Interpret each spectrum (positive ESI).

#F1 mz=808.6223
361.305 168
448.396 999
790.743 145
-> Composition C47H87NO7P+; not identified further. A better scan would help confirm this. Eluted at 1446 s.

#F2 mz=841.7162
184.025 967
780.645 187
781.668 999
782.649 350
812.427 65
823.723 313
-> Probably SM 44:2;O2, C49H97N2O6P, as [M+H]+. A better scan would help confirm this. Estimated probability 0.78. Eluted at 1459 s.

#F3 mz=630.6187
252.269 128 C17H34N+
264.269 999 C18H34N+
282.280 207 C18H36NO+
-> A weak lead: Cer 42:2;O2, C42H81NO3, [M+H-H2O]+. Estimated probability 0.67. Eluted at 1468 s.

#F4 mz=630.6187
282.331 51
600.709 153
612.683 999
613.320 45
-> Tentative composition C42H80NO2+. A better scan would help confirm this. Much of the strong signal is not assigned to this ion. Eluted at 1468 s.

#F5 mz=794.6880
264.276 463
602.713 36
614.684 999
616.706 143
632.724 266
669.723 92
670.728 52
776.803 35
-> Composition C48H92NO7+; not identified further. A better scan would help confirm this. Eluted at 1474 s.

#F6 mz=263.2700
104.992 60
132.138 999 C7H18NO+
-> Tentative composition C14H35N2O2+. Estimated probability 0.74. Eluted at 1481 s.

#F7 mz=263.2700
104.992 44
132.138 999 C7H18NO+
-> Tentative composition C14H35N2O2+. Estimated probability 0.74. Eluted at 1491 s.

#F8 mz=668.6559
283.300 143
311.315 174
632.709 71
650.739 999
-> Tentative composition C42H86NO4+. Much of the strong signal is not assigned to this ion. Eluted at 1494 s.

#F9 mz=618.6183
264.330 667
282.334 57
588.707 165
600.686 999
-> Reads as inorganic or metal-containing ion. A better scan would help confirm this. Estimated probability 0.78. Eluted at 1495 s.

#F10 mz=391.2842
97.064 67 C6H9O+
99.044 70 C5H7O2+
109.101 48 C8H13+
140.979 39
149.024 999 C8H5O3+
150.027 493
162.152 41
174.181 39
178.953 40
374.231 46
-> [M+H]+ of C24H38O4; a weak lead is Diisooctyl phthalate, CC(C)CCCCCOC(=O)c1ccccc1C(=O)OCCCCCC(C)C or something close to it. Estimated probability 0.56. Eluted at 1499 s.
Chance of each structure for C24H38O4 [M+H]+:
- Dioctyl Phthalate, CCCCCCCCOC(=O)c1ccccc1C(=O)OCCCCCCCC: 6%
- Diisooctyl phthalate, CC(C)CCCCCOC(=O)c1ccccc1C(=O)OCCCCCC(C)C: 5%
- Di-n-2-propylpentylphthalate, CCCC(CCC)COC(=O)c1ccccc1C(=O)OCC(CCC)CCC: 4%
- something else: 85%

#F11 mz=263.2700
104.992 39
132.138 999 C7H18NO+
-> Tentative composition C14H35N2O2+. Estimated probability 0.74. Eluted at 1504 s.

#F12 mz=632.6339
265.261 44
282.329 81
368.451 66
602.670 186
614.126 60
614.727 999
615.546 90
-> Tentative composition C42H82NO2+. A better scan would help confirm this. Much of the strong signal is not assigned to this ion. Eluted at 1517 s.

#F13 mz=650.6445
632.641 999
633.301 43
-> Tentative composition C42H84NO3+. Eluted at 1517 s.

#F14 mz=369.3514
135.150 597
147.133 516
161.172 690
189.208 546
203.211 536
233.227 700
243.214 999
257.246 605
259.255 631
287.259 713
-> Tentative composition C27H45+. A better scan would help confirm this. Much of the strong signal is not assigned to this ion. Eluted at 1518 s.

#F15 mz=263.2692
104.992 33
132.138 999 C7H18NO+
-> Tentative composition C14H35N2O2+. Estimated probability 0.74. Eluted at 1523 s.

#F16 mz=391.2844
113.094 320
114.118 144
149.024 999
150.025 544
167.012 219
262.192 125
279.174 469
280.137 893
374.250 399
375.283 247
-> Tentative composition C24H39O4+. Eluted at 1525 s.

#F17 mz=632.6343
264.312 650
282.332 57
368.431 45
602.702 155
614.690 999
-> Tentative composition C42H82NO2+. A better scan would help confirm this. Much of the strong signal is not assigned to this ion. Eluted at 1527 s.

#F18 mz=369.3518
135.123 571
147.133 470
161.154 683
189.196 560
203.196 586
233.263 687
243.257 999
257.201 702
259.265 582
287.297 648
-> Composition C27H45+; not identified further. A better scan would help confirm this. Much of the strong signal is not assigned to this ion. Eluted at 1527 s.

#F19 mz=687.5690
301.215 161 C18H30NaO2+
319.225 690 C18H32NaO3+
369.353 21
687.574 999 precursor
-> C45H76NaO3+; most likely C45H76O3 as [M+Na]+. No structure assigned. Estimated probability 0.73. Eluted at 1531 s.

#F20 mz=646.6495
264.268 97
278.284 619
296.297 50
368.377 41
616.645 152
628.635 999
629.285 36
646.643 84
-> Tentative composition C43H84NO2+. A better scan would help confirm this. Eluted at 1533 s.

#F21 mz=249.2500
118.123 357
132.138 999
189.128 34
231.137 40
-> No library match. No confident formula. Eluted at 1542 s.

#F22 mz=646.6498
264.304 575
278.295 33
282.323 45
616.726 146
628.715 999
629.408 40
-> Composition C43H84NO2+; not identified further. A better scan would help confirm this. Much of the strong signal is not assigned to this ion. Eluted at 1544 s.

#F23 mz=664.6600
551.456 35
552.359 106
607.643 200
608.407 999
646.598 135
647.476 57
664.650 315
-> Tentative composition C43H86NO3+. A better scan would help confirm this. Much of the strong signal is not assigned to this ion. Eluted at 1545 s.

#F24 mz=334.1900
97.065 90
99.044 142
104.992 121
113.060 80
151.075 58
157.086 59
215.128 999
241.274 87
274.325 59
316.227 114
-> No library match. No confident formula. Low-mass fragments fit 99.044 C5H7O2+. Eluted at 1546 s.

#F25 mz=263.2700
132.139 999 C7H18NO+
-> Tentative composition C14H35N2O2+. Estimated probability 0.74. Eluted at 1550 s.

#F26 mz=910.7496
95.085 151 C7H11+
109.101 78 C8H13+
121.101 101 C9H13+
123.117 78 C9H15+
135.117 70 C10H15+
184.074 175 C9H12O4+•
263.237 122 C18H31O+
337.275 90 C21H37O3+
599.504 999 C39H67O4+
601.520 544 C39H69O4+
-> Tentative composition C57H100NO7+. Eluted at 1555 s.

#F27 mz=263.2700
104.992 34
132.138 999 C7H18NO+
-> Tentative composition C14H35N2O2+. Estimated probability 0.74. Eluted at 1560 s.

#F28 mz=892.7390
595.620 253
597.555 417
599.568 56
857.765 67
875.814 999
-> Tentative composition C57H98NO6+. Much of the strong signal is not assigned to this ion. Eluted at 1561 s.

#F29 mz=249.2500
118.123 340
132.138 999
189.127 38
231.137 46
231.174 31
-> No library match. No confident formula. Eluted at 1566 s.

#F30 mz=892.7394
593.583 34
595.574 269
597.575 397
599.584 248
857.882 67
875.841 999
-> Tentative composition C57H98NO6+. A better scan would help confirm this. Much of the strong signal is not assigned to this ion. Eluted at 1568 s.

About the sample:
Sample origin: Homo sapiens
Instrument: LTQ Velos ETD
Material: blood plasma
Method: LC-MS/MS lipidomics, positive mode
Study: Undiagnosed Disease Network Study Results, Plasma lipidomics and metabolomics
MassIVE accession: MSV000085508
